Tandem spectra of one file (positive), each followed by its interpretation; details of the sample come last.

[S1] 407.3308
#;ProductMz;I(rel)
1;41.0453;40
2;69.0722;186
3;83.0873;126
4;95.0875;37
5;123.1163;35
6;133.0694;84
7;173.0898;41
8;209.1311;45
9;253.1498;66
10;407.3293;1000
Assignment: Unknown. Observed at 612 s.

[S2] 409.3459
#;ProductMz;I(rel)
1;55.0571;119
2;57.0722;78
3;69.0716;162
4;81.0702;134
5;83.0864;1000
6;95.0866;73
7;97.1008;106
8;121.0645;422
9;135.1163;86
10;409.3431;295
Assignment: [M+H]+ of C29H44O; best candidate, uncertain: CCC(C=CC(C)C1CCC2C3CCC4=CC(=O)C=CC4(C)C3CCC12C)C(C)C. Class: Steroids and steroid derivatives. Estimated probability 0.58. Observed at 614 s.
Chance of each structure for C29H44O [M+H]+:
0.58 CCC(C=CC(C)C1CCC2C3CCC4=CC(=O)C=CC4(C)C3CCC12C)C(C)C
0.06 CCC(C=CC(C)C1CCC2C3CC(=O)C4=CC=CCC4(C)C3CCC12C)C(C)C
0.05 CCC(C=CC(C)C1CCC2C3CCC4=CC=CC(=O)C4(C)C3CCC12C)C(C)C
0.31 none of these
Peak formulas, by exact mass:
81.0702: C6H9+
83.0864: C6H11+
95.0866: C7H11+
97.1008: C7H13+
121.0645: C8H9O+
135.1163: C10H15+
409.3431: C29H45O+ (precursor)

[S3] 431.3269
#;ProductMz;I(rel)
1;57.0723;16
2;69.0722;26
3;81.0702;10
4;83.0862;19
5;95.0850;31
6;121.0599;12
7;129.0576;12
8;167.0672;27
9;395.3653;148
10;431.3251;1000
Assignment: Composition C29H44NaO+; not identified further. Another ion of the same compound would help confirm this. Observed at 614 s.

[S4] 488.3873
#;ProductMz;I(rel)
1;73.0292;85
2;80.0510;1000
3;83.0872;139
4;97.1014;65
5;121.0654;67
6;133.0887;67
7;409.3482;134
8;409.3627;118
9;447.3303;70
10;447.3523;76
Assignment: Ion formula probably C34H50NO+. Estimated probability 0.80. Observed at 614 s.
Peak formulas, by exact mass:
80.0510: C5H6N+
83.0872: C6H11+
97.1014: C7H13+
121.0654: C8H9O+
409.3482: C29H45O+

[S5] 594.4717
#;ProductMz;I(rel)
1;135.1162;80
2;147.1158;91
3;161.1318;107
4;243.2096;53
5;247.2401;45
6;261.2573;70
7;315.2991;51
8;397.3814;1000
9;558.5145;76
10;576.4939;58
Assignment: Likely Daucosterol, CCC(CCC(C)C1CCC2C3CC=C4CC(OC5OC(CO)C(O)C(O)C5O)CCC4(C)C3CCC12C)C(C)C or a close isomer (C35H60O6, [M+NH4]+). Class: Steroids and steroid derivatives. Estimated probability 0.85. Observed at 615 s.
Chance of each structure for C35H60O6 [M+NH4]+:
0.44 Daucosterol, CCC(CCC(C)C1CCC2C3CC=C4CC(OC5OC(CO)C(O)C(O)C5O)CCC4(C)C3CCC12C)C(C)C
0.05 CCC(CCC(C)C1CCC2C3CC=C4CC(OC5C(O)C(O)OC(CO)C5O)CCC4(C)C3CCC12C)C(C)C
0.04 CCC(CCC(C)C1CCC2(C)C3CC=C4CC(OC5OC(CO)C(O)C(O)C5O)CCC4C3CCC12C)C(C)C
0.47 none of these
Peak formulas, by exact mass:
135.1162: C10H15+
147.1158: C11H15+
161.1318: C12H17+
243.2096: C18H27+
261.2573: C19H33+
397.3814: C29H49+

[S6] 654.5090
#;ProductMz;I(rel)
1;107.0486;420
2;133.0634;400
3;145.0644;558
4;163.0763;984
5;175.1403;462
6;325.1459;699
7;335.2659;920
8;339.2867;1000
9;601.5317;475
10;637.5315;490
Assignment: Ion formula probably C41H68NO5+. This scan alone may not settle the call. Observed at 615 s.

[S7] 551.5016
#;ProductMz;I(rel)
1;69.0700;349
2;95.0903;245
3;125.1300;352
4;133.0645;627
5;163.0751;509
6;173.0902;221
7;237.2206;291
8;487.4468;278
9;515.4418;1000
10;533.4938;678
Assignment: Ion formula probably C35H67O4+. Observed at 616 s.

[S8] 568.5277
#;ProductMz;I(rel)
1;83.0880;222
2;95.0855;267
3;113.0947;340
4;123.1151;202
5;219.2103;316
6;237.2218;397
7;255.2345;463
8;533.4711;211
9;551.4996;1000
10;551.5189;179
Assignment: Ion formula probably C35H70NO4+. Estimated probability 0.69. Observed at 616 s.
Chance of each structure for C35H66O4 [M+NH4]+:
0.09 2-[(Z)-octadec-9-enoyl]oxyheptadecanoic acid, CCCCCCCCC=CCCCCCCCC(=O)OC(CCCCCCCCCCCCCCC)C(=O)O
0.06 2-[(Z)-pentadec-10-enoyl]oxyicosanoic acid, CCCCC=CCCCCCCCCC(=O)OC(CCCCCCCCCCCCCCCCCC)C(=O)O
0.06 2-[(Z)-icos-11-enoyl]oxypentadecanoic acid, CCCCCCCCC=CCCCCCCCCCC(=O)OC(CCCCCCCCCCCCC)C(=O)O
0.05 2-[(Z)-heptadec-10-enoyl]oxyoctadecanoic acid, CCCCCCC=CCCCCCCCCC(=O)OC(CCCCCCCCCCCCCCCC)C(=O)O
0.04 3-[(Z)-nonadec-10-enoyl]oxyhexadecanoic acid, CCCCCCCCC=CCCCCCCCCC(=O)OC(CCCCCCCCCCCCC)CC(=O)O
0.70 none of these
Peak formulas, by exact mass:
95.0855: C7H11+
219.2103: C16H27+
237.2218: C16H29O+
255.2345: C16H31O2+
551.4996: C35H67O4+

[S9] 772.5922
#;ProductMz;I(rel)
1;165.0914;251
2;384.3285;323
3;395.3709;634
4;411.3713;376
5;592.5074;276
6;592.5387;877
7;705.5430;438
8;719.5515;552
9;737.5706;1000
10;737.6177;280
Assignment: Ion formula probably C43H82NO10+. Estimated probability 0.58. Observed at 616 s.
Peak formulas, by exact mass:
165.0914: C10H13O2+
384.3285: C26H42NO+
395.3709: C29H47+
592.5074: C40H66NO2+
719.5515: C43H75O8+

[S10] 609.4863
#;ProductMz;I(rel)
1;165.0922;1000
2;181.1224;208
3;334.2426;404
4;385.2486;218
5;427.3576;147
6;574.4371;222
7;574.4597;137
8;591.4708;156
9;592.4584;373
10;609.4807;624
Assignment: Ion formula probably C35H65N2O6+. Estimated probability 0.57. Observed at 616 s.
Peak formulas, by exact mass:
165.0922: C10H13O2+
181.1224: C11H17O2+
427.3576: C24H47N2O4+
591.4708: C35H63N2O5+
592.4584: C35H62NO6+
609.4807: C35H65N2O6+ (precursor)

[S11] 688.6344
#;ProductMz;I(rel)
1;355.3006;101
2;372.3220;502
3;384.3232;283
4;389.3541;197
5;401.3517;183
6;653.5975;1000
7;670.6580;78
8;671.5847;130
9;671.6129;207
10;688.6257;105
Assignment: Precursor loses NH3 to 671.6129, H2O + NH3 to 653.5975. Observed at 616 s.

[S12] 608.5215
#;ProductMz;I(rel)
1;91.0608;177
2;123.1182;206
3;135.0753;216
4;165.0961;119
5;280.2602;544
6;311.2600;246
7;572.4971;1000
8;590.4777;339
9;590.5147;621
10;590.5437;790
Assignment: Precursor loses H2O to 590.5147. Fragments with one fitting formula: 123.1182 C9H15+. Observed at 617 s.

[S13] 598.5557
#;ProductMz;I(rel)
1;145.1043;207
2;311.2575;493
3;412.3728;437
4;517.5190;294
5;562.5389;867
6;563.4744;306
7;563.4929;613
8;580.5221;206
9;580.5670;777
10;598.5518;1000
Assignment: Precursor loses 2 H2O to 562.5389. Observed at 618 s.

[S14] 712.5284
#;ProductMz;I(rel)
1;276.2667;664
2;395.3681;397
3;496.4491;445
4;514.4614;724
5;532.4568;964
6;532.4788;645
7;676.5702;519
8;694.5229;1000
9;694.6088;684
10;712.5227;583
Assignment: Ion formula probably C40H75NO7P+. Another ion of the same compound would help confirm this. Estimated probability 0.71. Observed at 618 s.
Peak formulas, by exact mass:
276.2667: C19H34N+
395.3681: C29H47+
514.4614: C34H60NO2+
694.5229: C40H73NO6P+
712.5227: C40H75NO7P+ (precursor)

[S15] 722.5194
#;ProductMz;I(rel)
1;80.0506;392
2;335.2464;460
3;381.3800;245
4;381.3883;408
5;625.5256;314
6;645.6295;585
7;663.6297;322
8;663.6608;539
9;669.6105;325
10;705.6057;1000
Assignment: Ion formula probably C39H73NNaO9+. Another ion of the same compound would help confirm this. Observed at 618 s.

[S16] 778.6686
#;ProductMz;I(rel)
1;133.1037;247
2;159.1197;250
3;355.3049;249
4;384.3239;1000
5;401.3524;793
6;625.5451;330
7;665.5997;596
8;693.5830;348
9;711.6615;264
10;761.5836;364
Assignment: Unassigned. Observed at 618 s.

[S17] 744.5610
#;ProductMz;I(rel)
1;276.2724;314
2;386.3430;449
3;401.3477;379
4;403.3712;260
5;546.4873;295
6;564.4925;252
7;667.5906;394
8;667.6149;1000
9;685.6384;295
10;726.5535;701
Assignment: Ion formula probably C41H78NO10+. Observed at 619 s.

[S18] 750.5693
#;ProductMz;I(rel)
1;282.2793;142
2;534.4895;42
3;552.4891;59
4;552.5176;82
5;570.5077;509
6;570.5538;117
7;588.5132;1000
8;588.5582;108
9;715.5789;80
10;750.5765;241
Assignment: Tentatively the lipid HexCer 34:0;O5 (C40H79NO11, [M+H]+). Estimated probability 0.78. Observed at 619 s.
Peak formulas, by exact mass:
282.2793: C18H36NO+
552.5176: C38H66NO+
570.5077: C34H68NO5+
588.5582: C35H74NO5+
750.5765: C40H80NO11+ (precursor)

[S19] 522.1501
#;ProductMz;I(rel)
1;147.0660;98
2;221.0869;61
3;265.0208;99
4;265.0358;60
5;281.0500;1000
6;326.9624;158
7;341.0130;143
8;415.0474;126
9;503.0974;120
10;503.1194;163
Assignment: Reads as siloxane background ion. Estimated probability 0.95. Observed at 619 s.

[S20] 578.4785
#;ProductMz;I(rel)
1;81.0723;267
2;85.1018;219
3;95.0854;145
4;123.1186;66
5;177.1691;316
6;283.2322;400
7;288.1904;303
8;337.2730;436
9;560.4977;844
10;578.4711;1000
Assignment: Fragments with one fitting formula: 123.1186 C9H15+, 85.1018 C6H13+. Observed at 619 s.

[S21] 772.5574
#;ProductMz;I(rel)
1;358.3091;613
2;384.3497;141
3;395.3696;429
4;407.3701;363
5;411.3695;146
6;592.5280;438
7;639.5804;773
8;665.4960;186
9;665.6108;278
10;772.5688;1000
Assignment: Tentatively the lipid HexCer 34:0;O5 (C40H79NO11, [M+Na]+). Another ion of the same compound would help confirm this. Estimated probability 0.74. Observed at 620 s.
Peak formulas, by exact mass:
384.3497: C23H46NO3+
395.3696: C29H47+
407.3701: C30H47+

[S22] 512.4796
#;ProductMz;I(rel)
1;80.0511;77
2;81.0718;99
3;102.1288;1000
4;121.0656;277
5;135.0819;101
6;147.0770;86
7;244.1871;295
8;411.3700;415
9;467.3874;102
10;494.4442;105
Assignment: Candidate ion formulas, none certain: C30H62N3O3+ (68% of fragment height). Fragments with one fitting formula: 102.1288 C6H16N+, 80.0511 C5H6N+. Observed at 621 s.

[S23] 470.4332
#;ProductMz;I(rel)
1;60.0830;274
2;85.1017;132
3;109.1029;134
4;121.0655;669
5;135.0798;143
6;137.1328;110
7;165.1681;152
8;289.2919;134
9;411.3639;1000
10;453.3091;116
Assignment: Candidate ion formulas, none certain: C32H56NO+ (65% of fragment height). Fragments with one fitting formula: 137.1328 C10H17+, 85.1017 C6H13+. Observed at 621 s.

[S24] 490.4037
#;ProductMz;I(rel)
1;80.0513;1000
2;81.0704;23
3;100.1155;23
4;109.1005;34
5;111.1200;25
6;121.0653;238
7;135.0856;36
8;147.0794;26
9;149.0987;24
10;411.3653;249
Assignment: Ion formula probably C34H52NO+. Some main peaks are unassigned, so the spectrum may be mixed. Observed at 621 s.

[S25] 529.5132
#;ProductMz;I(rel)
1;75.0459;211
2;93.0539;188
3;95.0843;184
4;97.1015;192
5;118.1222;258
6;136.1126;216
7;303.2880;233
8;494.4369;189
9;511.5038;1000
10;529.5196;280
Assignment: Candidate ion formulas, none certain: C35H65N2O+ (38% of fragment height). Precursor loses H2O to 511.5038. Fragments with one fitting formula: 136.1126 C9H14N+, 118.1222 C6H16NO+, 97.1015 C7H13+, 93.0539 C3H9O3+. Observed at 622 s.

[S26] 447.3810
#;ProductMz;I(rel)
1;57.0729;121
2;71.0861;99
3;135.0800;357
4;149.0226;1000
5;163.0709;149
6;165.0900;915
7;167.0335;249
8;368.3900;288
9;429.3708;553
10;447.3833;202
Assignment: Ion C29H51O3+, likely [M+H]+ of C29H50O3; structure open. Class: Prenol lipids. Estimated probability 0.92. Observed at 623 s.
Chance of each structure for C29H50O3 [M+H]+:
0.42 Tocopherylquinone, CC1=C(C)C(=O)C(CCC(C)(O)CCCC(C)CCCC(C)CCCC(C)C)=C(C)C1=O
0.17 Cc1c(O)c(C)c2c(c1CO)OC(C)(CCCC(C)CCCC(C)CCCC(C)C)CC2
0.06 CC1=C(C)C2=C(CCC(C)(CCCC(C)CCCC(C)CCCC(C)C)O2)C(C)(O)C1=O
0.05 CC1=C(C)C2(O)OC(C)(CCCC(C)CCCC(C)CCCC(C)C)CCC2=C(C)C1=O
0.05 CCCCCCCCCCCCCCCCC1(C)CCC2=C(C)C(=O)C(C)=C(C)C2(O)O1
0.25 none of these
Peak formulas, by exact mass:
71.0861: C5H11+
135.0800: C9H11O+
165.0900: C10H13O2+
429.3708: C29H49O2+
447.3833: C29H51O3+ (precursor)

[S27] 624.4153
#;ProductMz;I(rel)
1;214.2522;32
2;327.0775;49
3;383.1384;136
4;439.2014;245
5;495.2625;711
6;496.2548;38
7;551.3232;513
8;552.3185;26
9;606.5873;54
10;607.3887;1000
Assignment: Ion formula probably C38H59NO4P+. Estimated probability 0.64. Observed at 623 s.
Chance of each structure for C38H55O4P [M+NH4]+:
0.15 CC(C)(C)c1ccc(OP(=O)(Oc2ccc(C(C)(C)C)cc2C(C)(C)C)Oc2ccc(C(C)(C)C)cc2C(C)(C)C)cc1 (in silico)
0.85 none of these
Peak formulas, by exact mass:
327.0775: C18H16O4P+
383.1384: C22H24O4P+
439.2014: C26H32O4P+
495.2625: C30H40O4P+
607.3887: C38H56O4P+

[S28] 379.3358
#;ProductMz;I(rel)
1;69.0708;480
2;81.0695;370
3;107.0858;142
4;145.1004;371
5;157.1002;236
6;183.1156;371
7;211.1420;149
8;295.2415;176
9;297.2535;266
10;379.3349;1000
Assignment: Ion formula probably C28H43+. This scan alone may not settle the call. Estimated probability 0.79. Observed at 624 s.
Peak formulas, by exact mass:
69.0708: C5H9+
81.0695: C6H9+
107.0858: C8H11+
145.1004: C11H13+
157.1002: C12H13+
183.1156: C14H15+
295.2415: C22H31+
379.3349: C28H43+ (precursor)

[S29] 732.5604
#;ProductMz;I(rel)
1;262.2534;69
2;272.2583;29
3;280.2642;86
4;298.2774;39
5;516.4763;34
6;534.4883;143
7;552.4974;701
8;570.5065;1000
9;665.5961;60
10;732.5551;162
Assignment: Tentatively the lipid HexCer 34:1;O4 (C40H77NO10, [M+H]+). Estimated probability 0.53. Observed at 624 s.
Peak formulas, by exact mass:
262.2534: C18H32N+
280.2642: C18H34NO+
534.4883: C34H64NO3+
552.4974: C34H66NO4+
570.5065: C34H68NO5+
732.5551: C40H78NO10+ (precursor)

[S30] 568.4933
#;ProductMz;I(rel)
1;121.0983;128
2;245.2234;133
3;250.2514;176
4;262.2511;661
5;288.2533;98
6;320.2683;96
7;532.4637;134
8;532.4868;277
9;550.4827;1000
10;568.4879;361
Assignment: Tentatively the lipid Cer 34:2;O4 (C34H65NO5, [M+H]+). Estimated probability 0.92. Observed at 624 s.
Peak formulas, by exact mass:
250.2514: C17H32N+
262.2511: C18H32N+
288.2533: C16H34NO3+
550.4827: C34H64NO4+

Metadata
Source given for the study: unidentified soil organisms
Mass spectrometer: TripleTOF 5600
Study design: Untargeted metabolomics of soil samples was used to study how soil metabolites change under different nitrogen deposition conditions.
Method: positive mode, TripleTOF 5600
Material: soil
Data set: Nitrogen deposition soil samples
Repository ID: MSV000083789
